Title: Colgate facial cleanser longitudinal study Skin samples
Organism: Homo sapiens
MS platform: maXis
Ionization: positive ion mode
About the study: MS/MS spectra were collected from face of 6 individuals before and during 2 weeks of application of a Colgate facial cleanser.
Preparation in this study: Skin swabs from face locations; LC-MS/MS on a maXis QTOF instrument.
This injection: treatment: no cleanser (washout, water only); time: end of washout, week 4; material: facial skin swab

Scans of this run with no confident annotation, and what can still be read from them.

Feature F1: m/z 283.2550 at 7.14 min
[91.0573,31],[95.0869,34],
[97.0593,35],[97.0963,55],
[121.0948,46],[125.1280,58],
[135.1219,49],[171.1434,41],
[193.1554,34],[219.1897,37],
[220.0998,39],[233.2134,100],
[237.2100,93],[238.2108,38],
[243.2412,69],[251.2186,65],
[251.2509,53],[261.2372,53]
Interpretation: No confident match or formula.

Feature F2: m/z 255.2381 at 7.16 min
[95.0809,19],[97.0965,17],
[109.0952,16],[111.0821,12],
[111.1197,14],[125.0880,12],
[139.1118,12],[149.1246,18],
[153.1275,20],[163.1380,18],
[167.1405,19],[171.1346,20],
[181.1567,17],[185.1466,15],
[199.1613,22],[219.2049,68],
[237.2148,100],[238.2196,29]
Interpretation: No confident match or formula.

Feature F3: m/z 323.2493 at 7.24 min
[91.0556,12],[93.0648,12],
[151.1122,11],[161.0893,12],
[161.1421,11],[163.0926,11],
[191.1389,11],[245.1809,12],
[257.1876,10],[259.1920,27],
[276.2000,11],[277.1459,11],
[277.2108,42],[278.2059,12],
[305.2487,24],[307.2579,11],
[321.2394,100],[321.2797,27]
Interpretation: No confident match or formula.

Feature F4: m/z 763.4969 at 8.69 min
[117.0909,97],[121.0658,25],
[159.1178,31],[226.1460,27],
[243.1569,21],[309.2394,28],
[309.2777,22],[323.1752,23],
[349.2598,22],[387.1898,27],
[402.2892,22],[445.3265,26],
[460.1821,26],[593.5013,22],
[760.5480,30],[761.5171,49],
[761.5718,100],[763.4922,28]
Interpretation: Fragments with one fitting formula: 159.1178 C12H15+, 121.0658 C8H9O+.

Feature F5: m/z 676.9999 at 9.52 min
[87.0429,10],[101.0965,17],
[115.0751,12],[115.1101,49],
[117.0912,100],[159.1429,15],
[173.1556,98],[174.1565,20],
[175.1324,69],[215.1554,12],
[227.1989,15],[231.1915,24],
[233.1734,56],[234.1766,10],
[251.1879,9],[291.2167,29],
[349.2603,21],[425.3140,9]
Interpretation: Fragments with one fitting formula: 87.0429 C4H7O2+.
